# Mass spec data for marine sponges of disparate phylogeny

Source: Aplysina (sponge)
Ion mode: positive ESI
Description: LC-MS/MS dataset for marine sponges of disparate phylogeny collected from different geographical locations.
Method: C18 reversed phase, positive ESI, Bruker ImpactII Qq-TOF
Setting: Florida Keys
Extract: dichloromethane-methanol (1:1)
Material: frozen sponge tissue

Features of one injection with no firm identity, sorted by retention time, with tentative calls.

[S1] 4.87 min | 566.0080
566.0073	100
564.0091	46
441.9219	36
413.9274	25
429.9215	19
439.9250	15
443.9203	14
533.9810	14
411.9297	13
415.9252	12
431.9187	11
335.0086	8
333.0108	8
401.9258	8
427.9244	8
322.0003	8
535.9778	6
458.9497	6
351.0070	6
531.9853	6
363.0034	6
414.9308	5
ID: Likely inorganic or metal-containing ion.

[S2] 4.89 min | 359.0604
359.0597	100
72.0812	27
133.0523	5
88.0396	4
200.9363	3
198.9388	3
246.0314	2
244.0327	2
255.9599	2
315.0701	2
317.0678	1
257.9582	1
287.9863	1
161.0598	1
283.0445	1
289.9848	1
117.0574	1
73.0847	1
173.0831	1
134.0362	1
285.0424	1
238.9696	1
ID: By mass alone: 88.0396 C3H6NO2+, 72.0812 C4H10N+.

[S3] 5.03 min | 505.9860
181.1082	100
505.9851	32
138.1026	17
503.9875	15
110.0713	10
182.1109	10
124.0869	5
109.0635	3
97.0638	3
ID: By mass alone: 138.1026 C7H12N3+, 124.0869 C6H10N3+, 110.0713 C5H8N3+.

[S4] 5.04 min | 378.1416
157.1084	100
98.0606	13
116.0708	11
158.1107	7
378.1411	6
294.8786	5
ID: By mass alone: 157.1084 C6H13N4O+, 116.0708 C5H10NO2+, 98.0606 C5H8NO+.

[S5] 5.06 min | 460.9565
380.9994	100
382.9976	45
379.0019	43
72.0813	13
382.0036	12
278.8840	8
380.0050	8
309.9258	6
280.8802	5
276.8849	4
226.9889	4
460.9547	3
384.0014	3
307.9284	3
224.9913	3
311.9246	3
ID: Mass differences fit SO3 to 380.9994. By mass alone: 72.0813 C4H10N+.

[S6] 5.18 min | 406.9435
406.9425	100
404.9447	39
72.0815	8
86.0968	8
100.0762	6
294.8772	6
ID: By mass alone: 100.0762 C5H10NO+, 86.0968 C5H12N+. Often a marker: 86.0968 (leucine or isoleucine immonium); isomers are possible.

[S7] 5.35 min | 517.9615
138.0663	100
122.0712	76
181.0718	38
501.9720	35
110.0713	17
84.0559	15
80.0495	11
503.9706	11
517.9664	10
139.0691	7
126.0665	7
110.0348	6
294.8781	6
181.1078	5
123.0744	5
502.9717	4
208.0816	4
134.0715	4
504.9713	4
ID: By mass alone: 138.0663 C6H8N3O+, 126.0665 C5H8N3O+, 122.0712 C6H8N3+, 110.0713 C5H8N3+, 110.0348 C4H4N3O+, 84.0559 C3H6N3+, 80.0495 C5H6N+. Often a marker: 110.0713 (histidine immonium); isomers are possible.

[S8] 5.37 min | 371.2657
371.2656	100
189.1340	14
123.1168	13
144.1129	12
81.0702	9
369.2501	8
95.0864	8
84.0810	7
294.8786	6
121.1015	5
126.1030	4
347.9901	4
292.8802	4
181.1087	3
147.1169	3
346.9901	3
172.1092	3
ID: By mass alone: 147.1169 C11H15+, 144.1129 C6H14N3O+, 126.1030 C6H12N3+, 123.1168 C9H15+, 121.1015 C9H13+, 84.0810 C5H10N+, 81.0702 C6H9+. Often a marker: 84.0810 (lysine or pipecolate immonium); isomers are possible. Candidate ion formulas, none certain: C18H35N4O4+, score 0.42.

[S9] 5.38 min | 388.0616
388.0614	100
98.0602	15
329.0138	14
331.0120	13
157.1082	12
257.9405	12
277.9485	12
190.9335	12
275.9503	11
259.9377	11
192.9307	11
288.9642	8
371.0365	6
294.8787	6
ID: Likely inorganic or metal-containing ion.

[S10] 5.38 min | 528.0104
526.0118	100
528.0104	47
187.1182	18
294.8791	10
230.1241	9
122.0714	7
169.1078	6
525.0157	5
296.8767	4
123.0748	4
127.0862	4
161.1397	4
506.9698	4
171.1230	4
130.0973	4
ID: By mass alone: 169.1078 C7H13N4O+, 122.0714 C6H8N3+.

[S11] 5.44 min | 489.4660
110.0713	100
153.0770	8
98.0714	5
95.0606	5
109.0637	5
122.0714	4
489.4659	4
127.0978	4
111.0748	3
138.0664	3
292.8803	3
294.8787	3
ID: By mass alone: 153.0770 C6H9N4O+, 110.0713 C5H8N3+, 98.0714 C4H8N3+. Often a marker: 110.0713 (histidine immonium); isomers are possible.

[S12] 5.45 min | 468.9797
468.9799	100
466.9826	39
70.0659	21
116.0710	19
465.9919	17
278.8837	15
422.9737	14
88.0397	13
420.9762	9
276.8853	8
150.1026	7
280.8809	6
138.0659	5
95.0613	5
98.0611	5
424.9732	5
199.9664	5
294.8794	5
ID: Likely inorganic or metal-containing ion.

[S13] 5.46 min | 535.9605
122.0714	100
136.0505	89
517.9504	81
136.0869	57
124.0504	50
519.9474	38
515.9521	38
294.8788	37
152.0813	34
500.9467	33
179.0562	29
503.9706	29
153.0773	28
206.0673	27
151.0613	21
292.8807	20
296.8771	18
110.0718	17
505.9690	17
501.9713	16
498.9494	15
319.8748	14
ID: Mass differences fit H2O to 517.9504. By mass alone: 153.0773 C6H9N4O+, 152.0813 C7H10N3O+, 151.0613 C6H7N4O+, 136.0869 C7H10N3+, 124.0504 C5H6N3O+, 122.0714 C6H8N3+.

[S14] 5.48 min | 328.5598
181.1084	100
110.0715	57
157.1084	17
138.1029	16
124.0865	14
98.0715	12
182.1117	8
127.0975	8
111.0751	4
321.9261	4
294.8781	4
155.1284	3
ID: By mass alone: 127.0975 C5H11N4+, 124.0865 C6H10N3+, 110.0715 C5H8N3+, 98.0715 C4H8N3+. Often a marker: 110.0715 (histidine immonium); isomers are possible.

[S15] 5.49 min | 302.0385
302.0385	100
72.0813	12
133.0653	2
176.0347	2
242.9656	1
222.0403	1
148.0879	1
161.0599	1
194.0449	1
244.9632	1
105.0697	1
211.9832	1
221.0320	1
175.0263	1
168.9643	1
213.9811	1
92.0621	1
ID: Mass differences fit C3H9N to 242.9656. By mass alone: 72.0813 C4H10N+. Candidate ion formulas, none certain: C8H13KN3O7+, score 0.16.

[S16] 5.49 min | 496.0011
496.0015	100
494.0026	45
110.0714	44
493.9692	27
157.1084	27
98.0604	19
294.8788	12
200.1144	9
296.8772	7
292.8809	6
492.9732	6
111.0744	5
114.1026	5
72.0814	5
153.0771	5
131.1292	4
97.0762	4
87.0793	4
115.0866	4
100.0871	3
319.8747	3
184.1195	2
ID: By mass alone: 157.1084 C6H13N4O+, 153.0771 C6H9N4O+, 131.1292 C5H15N4+, 115.0866 C5H11N2O+, 114.1026 C5H12N3+, 110.0714 C5H8N3+, 100.0871 C4H10N3+, 98.0604 C5H8NO+, 97.0762 C5H9N2+, 72.0814 C4H10N+. Often a marker: 110.0714 (histidine immonium); isomers are possible.

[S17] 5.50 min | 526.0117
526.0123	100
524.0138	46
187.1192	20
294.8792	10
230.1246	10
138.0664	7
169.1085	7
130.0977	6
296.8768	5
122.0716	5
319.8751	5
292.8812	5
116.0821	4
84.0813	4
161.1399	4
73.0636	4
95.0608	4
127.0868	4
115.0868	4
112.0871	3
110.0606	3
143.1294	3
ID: By mass alone: 169.1085 C7H13N4O+, 161.1399 C6H17N4O+, 143.1294 C6H15N4+, 138.0664 C6H8N3O+, 130.0977 C5H12N3O+, 127.0868 C6H11N2O+, 122.0716 C6H8N3+, 116.0821 C4H10N3O+, 115.0868 C5H11N2O+, 112.0871 C5H10N3+, 110.0606 C6H8NO+, 95.0608 C5H7N2+, 84.0813 C5H10N+.

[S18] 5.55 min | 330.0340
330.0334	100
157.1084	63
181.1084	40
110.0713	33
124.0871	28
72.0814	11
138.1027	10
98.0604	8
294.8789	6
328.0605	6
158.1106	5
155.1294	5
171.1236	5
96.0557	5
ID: By mass alone: 124.0871 C6H10N3+, 110.0713 C5H8N3+, 98.0604 C5H8NO+, 96.0557 C4H6N3+, 72.0814 C4H10N+. Often a marker: 110.0713 (histidine immonium); isomers are possible.

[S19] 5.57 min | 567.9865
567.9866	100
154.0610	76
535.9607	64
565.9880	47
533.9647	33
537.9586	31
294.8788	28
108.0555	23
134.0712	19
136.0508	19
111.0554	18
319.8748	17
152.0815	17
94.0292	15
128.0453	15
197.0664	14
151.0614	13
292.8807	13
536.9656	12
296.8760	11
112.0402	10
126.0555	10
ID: Mass differences fit CH4O to 535.9607. By mass alone: 154.0610 C6H8N3O2+, 152.0815 C7H10N3O+, 151.0614 C6H7N4O+, 134.0712 C7H8N3+, 126.0555 C6H8NO2+, 111.0554 C5H7N2O+, 108.0555 C5H6N3+, 94.0292 C5H4NO+.

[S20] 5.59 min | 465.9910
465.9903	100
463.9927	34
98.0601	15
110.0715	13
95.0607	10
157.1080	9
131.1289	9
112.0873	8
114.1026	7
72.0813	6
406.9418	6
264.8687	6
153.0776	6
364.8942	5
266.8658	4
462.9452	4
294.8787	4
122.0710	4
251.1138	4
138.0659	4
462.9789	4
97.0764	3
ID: By mass alone: 157.1080 C6H13N4O+, 138.0659 C6H8N3O+, 131.1289 C5H15N4+, 122.0710 C6H8N3+, 114.1026 C5H12N3+, 110.0715 C5H8N3+, 98.0601 C5H8NO+, 97.0764 C5H9N2+, 95.0607 C5H7N2+, 72.0813 C4H10N+. Often a marker: 110.0715 (histidine immonium); isomers are possible.

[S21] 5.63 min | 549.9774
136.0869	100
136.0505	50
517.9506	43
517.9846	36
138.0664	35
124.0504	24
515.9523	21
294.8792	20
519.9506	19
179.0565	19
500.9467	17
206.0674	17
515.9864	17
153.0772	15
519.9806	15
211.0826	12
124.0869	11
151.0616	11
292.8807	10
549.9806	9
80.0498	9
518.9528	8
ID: Mass differences fit CH4O to 517.9506. By mass alone: 153.0772 C6H9N4O+, 151.0616 C6H7N4O+, 138.0664 C6H8N3O+, 136.0869 C7H10N3+, 124.0869 C6H10N3+, 124.0504 C5H6N3O+, 80.0498 C5H6N+.

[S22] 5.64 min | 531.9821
122.0714	100	C6H8N3+
152.0818	48	C7H10N3O+
501.9724	43	C16H18Br2N5O4+
195.0877	18	C8H11N4O2+
503.9706	18
134.0712	12	C7H8N3+
110.0714	11	C5H8N3+
531.9843	9	C17H20Br2N5O5+ (precursor)
80.0499	9	C5H6N+
98.0713	9	C4H8N3+
123.0739	6
502.9752	6
150.0662	6	C7H8N3O+
222.0987	4	C9H12N5O2+
197.1025	4
292.8813	3
515.9711	3
504.9713	3
153.0838	3
124.0512	3
294.8787	3
278.8846	3
ID: Ion C17H20Br2N5O5+, likely [M+H]+ of C17H19Br2N5O5; structure open.
Candidates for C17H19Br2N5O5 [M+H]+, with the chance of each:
  11% COC1=C(Br)C(O)C2(C=C1Br)CC(C(=O)NCCc1c[nH]c(NC(C)=O)n1)=NO2 (in silico)
  89% none of these
